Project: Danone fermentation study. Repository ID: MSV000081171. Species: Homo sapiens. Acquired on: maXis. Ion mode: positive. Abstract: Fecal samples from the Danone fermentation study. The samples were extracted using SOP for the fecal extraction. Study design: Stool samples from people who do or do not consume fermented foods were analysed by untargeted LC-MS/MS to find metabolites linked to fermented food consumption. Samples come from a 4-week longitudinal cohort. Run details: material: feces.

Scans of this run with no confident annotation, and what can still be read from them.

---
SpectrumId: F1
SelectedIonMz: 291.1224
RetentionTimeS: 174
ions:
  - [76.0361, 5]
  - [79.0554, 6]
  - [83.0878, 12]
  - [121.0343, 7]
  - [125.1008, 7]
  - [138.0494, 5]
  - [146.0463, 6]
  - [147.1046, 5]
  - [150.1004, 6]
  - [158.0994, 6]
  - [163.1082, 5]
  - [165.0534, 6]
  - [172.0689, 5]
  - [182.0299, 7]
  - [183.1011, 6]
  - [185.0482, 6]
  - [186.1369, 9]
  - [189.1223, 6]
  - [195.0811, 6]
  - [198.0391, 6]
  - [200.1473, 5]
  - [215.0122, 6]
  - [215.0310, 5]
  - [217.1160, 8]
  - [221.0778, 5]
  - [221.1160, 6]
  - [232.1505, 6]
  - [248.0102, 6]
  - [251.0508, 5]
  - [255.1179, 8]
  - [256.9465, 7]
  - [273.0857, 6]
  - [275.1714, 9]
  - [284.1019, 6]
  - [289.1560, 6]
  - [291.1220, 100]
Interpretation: Ion formula probably C16H19O5+. May be an in-source fragment.

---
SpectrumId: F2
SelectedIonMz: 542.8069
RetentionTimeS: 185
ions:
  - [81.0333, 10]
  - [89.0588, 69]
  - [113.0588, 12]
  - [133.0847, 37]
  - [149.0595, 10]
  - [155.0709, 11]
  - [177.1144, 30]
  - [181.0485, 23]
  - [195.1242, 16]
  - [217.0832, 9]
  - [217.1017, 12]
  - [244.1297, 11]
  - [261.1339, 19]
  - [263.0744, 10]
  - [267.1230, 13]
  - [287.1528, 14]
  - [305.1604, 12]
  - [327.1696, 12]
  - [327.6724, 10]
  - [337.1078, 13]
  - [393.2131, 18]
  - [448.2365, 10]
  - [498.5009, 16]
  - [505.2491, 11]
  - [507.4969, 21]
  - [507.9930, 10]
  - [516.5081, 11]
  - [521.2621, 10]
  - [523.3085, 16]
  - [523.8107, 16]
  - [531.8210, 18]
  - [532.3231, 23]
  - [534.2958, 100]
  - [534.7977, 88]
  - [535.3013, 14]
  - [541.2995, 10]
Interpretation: By mass alone: 155.0709 C8H11O3+, 89.0588 C4H9O2+. Possible markers: 89.0588 (polyethylene glycol unit).

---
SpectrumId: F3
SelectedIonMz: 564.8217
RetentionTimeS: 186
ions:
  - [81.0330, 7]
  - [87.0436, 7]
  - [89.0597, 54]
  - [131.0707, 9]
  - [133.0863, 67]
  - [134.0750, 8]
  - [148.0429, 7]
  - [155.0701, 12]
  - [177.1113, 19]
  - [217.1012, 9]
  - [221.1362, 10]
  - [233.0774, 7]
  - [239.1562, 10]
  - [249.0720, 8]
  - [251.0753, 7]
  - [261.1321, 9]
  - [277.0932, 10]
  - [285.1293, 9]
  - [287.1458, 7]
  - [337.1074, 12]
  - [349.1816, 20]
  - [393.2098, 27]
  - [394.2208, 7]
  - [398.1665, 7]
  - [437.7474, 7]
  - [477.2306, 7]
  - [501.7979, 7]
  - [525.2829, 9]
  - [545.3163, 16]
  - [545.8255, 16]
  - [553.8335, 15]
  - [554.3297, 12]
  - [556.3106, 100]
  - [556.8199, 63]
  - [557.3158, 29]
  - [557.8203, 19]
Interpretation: By mass alone: 133.0863 C6H13O3+, 131.0707 C6H11O3+, 89.0597 C4H9O2+, 87.0436 C4H7O2+. Possible markers: 133.0863 (polyethylene glycol unit), 89.0597 (polyethylene glycol unit).

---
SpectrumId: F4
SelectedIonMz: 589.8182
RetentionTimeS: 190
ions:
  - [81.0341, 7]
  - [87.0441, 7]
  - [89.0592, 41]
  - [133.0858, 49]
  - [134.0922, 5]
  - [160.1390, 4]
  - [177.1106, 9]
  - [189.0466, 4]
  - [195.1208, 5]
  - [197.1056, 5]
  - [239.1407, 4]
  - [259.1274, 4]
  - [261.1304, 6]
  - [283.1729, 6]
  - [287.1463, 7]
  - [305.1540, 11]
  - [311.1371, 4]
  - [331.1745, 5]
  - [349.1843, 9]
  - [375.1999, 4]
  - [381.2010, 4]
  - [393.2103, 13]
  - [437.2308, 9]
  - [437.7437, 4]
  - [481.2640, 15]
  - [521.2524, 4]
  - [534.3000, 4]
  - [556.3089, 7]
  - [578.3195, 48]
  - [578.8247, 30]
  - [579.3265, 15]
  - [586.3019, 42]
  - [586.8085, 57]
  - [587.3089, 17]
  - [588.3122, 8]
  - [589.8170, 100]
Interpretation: By mass alone: 89.0592 C4H9O2+, 87.0441 C4H7O2+, 81.0341 C5H5O+. Possible markers: 89.0592 (polyethylene glycol unit).

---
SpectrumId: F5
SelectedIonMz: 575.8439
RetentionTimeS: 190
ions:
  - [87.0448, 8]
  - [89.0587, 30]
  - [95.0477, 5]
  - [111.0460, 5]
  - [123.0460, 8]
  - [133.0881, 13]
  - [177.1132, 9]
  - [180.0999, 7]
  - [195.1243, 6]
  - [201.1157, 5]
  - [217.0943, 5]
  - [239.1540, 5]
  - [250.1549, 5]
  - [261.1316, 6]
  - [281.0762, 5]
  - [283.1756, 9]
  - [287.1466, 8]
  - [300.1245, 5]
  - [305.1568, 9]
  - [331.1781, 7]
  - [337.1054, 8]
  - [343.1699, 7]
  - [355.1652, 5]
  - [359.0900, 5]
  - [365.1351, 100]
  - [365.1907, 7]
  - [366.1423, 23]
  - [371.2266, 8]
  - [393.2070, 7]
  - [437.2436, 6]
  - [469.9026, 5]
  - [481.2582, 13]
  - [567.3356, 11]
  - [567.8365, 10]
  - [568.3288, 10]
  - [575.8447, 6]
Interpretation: By mass alone: 89.0587 C4H9O2+, 87.0448 C4H7O2+. Possible markers: 89.0587 (polyethylene glycol unit).

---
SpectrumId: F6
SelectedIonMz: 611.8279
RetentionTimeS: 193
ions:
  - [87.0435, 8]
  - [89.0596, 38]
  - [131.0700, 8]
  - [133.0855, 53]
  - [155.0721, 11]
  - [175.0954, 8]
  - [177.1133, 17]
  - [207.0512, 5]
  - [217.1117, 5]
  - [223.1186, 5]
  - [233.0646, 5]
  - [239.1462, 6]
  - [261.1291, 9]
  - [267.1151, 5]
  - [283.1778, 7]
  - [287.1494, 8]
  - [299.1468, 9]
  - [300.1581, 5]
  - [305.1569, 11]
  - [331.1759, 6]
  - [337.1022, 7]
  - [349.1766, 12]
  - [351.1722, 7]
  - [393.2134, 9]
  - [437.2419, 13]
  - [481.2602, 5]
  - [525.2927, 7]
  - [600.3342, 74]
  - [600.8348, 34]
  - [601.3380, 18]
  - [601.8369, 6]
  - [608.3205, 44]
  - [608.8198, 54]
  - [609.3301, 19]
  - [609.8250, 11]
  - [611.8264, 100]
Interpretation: By mass alone: 89.0596 C4H9O2+, 87.0435 C4H7O2+. Possible markers: 89.0596 (polyethylene glycol unit).

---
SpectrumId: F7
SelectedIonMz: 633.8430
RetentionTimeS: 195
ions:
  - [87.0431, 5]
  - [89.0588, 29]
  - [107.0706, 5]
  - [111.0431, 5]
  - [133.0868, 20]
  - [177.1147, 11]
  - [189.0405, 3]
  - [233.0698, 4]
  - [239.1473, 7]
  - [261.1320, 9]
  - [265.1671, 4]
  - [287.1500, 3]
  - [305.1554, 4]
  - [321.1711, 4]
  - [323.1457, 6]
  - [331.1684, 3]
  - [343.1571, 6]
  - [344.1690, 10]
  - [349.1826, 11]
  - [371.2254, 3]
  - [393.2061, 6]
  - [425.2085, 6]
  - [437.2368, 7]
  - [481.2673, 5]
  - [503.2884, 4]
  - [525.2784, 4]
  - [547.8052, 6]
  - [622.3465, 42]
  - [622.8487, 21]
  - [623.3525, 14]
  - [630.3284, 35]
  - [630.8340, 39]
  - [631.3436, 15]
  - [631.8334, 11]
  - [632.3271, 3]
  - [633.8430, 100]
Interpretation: By mass alone: 107.0706 C4H11O3+, 89.0588 C4H9O2+, 87.0431 C4H7O2+. Possible markers: 89.0588 (polyethylene glycol unit).

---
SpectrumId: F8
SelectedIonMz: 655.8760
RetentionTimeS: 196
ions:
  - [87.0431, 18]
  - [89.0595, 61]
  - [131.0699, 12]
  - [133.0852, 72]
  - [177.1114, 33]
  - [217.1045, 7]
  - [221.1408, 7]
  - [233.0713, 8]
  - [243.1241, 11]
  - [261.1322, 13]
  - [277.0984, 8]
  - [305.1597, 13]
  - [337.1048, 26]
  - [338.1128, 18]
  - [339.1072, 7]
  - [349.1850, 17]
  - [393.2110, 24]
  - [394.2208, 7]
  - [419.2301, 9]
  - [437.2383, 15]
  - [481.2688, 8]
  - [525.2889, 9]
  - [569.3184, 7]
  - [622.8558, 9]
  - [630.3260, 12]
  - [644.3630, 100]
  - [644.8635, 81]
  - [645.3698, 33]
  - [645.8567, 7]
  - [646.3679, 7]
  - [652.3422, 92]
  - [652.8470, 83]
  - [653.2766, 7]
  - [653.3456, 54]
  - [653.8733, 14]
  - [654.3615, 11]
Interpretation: By mass alone: 89.0595 C4H9O2+, 87.0431 C4H7O2+. Possible markers: 89.0595 (polyethylene glycol unit).

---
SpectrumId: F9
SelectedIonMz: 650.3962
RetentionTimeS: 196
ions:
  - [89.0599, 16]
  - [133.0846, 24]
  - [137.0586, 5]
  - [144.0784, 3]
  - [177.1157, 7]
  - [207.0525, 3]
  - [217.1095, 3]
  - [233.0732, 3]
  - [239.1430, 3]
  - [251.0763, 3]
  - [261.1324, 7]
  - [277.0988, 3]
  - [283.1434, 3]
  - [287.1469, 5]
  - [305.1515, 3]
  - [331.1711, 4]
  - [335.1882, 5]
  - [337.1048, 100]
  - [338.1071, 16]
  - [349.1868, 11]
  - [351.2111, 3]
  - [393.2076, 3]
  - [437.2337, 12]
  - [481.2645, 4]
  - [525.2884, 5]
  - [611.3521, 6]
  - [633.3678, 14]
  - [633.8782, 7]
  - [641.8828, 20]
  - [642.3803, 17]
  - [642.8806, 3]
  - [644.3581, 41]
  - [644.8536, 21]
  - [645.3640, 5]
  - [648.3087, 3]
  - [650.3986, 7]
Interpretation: Ion formula probably C28H60NO15+. Another ion of the same compound would help confirm this.

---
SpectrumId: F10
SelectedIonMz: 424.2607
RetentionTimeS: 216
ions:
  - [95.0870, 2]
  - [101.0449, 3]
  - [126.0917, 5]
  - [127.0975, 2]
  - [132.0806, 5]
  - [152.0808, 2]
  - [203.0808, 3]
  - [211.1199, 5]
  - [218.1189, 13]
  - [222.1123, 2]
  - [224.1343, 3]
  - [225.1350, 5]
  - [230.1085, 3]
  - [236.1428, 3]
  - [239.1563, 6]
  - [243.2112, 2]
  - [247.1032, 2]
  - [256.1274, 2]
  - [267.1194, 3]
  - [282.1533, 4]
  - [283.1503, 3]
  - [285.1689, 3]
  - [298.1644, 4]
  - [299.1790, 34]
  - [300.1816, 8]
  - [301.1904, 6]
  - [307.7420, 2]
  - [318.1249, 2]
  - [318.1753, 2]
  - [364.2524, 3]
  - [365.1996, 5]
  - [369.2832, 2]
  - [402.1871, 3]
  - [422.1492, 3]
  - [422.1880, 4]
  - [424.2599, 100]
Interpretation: By mass alone: 132.0806 C9H10N+, 126.0917 C7H12NO+.

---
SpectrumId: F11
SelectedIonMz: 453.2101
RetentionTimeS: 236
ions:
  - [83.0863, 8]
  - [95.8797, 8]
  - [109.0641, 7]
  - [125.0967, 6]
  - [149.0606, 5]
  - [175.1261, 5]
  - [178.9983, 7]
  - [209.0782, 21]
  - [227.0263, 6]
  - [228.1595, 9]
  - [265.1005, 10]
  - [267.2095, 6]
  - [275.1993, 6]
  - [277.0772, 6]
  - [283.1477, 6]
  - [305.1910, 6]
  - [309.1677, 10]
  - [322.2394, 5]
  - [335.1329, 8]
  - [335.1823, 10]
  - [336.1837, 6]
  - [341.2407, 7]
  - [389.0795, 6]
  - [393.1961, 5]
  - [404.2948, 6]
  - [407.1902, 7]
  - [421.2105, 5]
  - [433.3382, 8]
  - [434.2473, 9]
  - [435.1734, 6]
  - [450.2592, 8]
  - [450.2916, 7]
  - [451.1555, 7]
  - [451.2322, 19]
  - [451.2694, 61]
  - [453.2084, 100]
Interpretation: By mass alone: 125.0967 C8H13O+, 83.0863 C6H11+.

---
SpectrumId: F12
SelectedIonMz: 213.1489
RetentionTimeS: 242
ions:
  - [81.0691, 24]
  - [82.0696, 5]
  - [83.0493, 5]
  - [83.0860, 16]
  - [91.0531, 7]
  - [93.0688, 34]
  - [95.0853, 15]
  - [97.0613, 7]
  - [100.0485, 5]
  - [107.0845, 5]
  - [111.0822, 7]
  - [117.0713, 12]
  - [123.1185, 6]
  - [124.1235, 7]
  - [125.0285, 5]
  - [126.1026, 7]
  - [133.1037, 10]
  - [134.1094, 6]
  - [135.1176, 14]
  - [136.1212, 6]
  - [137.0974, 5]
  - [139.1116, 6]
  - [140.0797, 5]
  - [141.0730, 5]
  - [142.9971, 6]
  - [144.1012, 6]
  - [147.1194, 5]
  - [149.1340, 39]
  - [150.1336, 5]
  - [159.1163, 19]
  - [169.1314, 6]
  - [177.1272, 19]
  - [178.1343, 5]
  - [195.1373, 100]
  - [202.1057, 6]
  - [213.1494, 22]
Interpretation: Ion C12H21O3+, likely [M+H]+ of C12H20O3; structure open. Confidence 0.79.
Structure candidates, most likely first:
Dodecanedioic acid, O=C(O)CCCCCCCCCCC(=O)O as [M+H-H2O]+: 0.17
oxacyclotridecane-2,9-dione, O=C1CCCCCCC(=O)OCCCC1 as [M+H]+: 0.05
none of these: 0.78
Peak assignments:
81.0691 = C6H9+
83.0493 = C5H7O+
83.0860 = C6H11+
91.0531 = C7H7+
93.0688 = C7H9+
95.0853 = C7H11+
107.0845 = C8H11+
135.1176 = C10H15+ (loss of C2H6O3)
139.1116 = C9H15O+ (loss of C3H6O2)
159.1163 = C12H15+ (loss of 3 H2O)
177.1272 = C12H17O+ (loss of 2 H2O)
195.1373 = C12H19O2+ (loss of H2O)
213.1494 = C12H21O3+ (precursor)

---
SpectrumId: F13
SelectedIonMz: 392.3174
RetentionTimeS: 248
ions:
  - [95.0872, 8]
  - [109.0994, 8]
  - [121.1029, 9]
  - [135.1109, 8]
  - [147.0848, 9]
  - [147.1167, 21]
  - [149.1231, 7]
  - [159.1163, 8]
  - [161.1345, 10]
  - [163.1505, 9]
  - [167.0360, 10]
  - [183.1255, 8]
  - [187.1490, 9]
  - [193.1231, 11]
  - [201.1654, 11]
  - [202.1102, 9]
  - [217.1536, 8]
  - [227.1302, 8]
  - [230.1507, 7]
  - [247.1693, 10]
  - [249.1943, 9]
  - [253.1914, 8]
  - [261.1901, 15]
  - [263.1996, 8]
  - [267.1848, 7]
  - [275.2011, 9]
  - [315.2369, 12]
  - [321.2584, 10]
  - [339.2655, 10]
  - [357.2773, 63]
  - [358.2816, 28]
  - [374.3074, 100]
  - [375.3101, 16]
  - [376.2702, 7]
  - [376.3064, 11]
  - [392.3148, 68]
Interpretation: The ion is C24H42NO3+. This scan alone may not settle the call.

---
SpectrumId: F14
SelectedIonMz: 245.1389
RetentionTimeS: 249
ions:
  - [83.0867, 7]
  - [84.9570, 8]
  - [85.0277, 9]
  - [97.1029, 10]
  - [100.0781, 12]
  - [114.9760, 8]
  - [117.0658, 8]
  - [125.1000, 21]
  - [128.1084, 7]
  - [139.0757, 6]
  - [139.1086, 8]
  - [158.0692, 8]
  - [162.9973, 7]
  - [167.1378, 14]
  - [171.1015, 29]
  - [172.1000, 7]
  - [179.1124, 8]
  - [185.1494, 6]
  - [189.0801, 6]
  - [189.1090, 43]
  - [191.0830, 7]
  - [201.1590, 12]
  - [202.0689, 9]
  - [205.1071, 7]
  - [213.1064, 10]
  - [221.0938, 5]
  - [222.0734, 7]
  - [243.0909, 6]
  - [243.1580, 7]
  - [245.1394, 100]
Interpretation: The ion is C12H21O5+. This scan alone may not settle the call.

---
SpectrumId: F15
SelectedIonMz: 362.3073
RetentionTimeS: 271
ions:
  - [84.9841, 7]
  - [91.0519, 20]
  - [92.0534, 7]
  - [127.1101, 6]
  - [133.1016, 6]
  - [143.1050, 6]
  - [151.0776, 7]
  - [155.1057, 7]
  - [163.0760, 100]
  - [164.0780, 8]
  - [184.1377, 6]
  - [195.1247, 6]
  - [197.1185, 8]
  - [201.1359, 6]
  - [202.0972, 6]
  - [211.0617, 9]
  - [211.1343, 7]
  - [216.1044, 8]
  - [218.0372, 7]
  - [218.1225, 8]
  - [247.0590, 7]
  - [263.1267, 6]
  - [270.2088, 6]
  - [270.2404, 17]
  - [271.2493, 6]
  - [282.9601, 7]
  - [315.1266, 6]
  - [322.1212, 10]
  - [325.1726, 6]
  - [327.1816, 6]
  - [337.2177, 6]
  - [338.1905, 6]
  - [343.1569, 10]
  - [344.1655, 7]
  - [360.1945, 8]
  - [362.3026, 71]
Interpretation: The ion is C23H40NO2+. This scan alone may not settle the call. Confidence 0.93.
Peak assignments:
133.1016 = C10H13+
155.1057 = C9H15O2+
163.0760 = C10H11O2+
362.3026 = C23H40NO2+ (precursor)

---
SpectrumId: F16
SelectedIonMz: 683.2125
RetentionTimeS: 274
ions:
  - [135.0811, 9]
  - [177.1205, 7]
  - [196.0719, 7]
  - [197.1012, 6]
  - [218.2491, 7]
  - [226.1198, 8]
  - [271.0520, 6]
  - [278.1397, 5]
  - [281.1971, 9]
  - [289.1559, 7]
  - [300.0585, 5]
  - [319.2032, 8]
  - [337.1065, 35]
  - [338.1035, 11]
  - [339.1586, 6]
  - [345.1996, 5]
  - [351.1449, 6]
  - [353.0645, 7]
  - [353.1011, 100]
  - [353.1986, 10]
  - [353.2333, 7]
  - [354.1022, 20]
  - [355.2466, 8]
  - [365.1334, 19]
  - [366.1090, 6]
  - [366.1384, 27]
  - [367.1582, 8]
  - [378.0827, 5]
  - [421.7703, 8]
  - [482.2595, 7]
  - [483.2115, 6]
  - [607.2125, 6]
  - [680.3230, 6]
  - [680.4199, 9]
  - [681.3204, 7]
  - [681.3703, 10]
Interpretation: Ion formula probably C36H36NaO12+. This scan alone may not settle the call. Confidence 0.73.
Peak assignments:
135.0811 = C9H11O+
197.1012 = C7H17O6+
289.1559 = C19H22NaO+
339.1586 = C21H23O4+
351.1449 = C18H23O7+
483.2115 = C29H32NaO5+
